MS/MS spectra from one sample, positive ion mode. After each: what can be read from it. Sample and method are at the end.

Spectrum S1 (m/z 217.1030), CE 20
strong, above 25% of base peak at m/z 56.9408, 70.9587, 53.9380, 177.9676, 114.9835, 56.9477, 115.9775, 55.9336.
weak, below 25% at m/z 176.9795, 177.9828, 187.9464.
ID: Likely inorganic or metal-containing ion. A better scan would help confirm this. Confidence 0.78. RT 24.2 min.

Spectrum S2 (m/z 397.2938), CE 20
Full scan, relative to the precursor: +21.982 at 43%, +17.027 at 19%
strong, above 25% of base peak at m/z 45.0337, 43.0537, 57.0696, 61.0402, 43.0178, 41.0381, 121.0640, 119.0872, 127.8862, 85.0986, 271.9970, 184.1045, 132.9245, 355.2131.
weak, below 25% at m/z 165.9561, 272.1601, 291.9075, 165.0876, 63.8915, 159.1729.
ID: Ranked ion formulas (unconfirmed): C23H41O5+, score 0.56. Top candidate: [M+H]+ of C23H40O5. If C23H41O5+: assigned ions: 159.1729 C10H23O+, 121.0640 C8H9O+, 57.0696 C4H9+, 45.0337 C2H5O+, 43.0537 C3H7+, 43.0178 C2H3O+, 41.0381 C3H5+. RT 24.3 min.

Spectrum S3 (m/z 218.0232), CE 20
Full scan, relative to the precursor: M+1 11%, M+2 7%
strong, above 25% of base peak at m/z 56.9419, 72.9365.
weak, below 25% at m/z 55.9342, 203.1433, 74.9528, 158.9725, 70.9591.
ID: Likely inorganic or metal-containing ion. Confidence 0.80. RT 24.3 min.

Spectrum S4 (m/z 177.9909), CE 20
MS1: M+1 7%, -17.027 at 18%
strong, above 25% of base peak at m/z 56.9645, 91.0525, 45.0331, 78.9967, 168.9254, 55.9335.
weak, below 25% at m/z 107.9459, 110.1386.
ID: Likely inorganic or metal-containing ion. A better scan would help confirm this. Confidence 0.78. RT 24.3 min.

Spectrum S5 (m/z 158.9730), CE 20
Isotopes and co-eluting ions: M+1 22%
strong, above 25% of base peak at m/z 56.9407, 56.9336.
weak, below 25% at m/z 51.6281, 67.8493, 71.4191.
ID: Probably not a sample metabolite as such: iron adduct ion, FeC4H7O3+. A better scan would help confirm this. Confidence 0.90. RT 24.3 min.

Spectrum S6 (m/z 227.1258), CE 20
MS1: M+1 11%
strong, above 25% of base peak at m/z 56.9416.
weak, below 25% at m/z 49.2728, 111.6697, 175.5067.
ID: Tentative composition C12H19O4+. May be an in-source fragment. Some main peaks are unassigned, so the spectrum may be mixed. RT 24.3 min.

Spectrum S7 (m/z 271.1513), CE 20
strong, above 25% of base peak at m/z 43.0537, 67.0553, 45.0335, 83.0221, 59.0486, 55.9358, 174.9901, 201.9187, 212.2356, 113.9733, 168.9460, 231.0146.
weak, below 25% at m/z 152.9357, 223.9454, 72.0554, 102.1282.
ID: Low-mass fragments fit 72.0554 C2H6N3+, 59.0486 C3H7O+, 45.0335 C2H5O+, 43.0537 C3H7+. RT 24.3 min.

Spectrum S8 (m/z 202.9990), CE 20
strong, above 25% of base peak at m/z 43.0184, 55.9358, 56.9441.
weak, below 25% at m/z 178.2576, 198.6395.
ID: Likely inorganic or metal-containing ion. Confidence 0.80. RT 24.3 min.

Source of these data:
Source: Homo sapiens
Instrument: Bruker TIMS tof MS
Extract: FASP residue (concentrate)
Material: urine
This injection: chromatography: Reversed phase; Bruker Intensity Solo 1.8 C18-2 (2.1 × 100 mm 1.8 μm 90 Å)
Dataset: Evaluation of FASP protocol for a mass spectrometry based multiomics analysis of urine sample
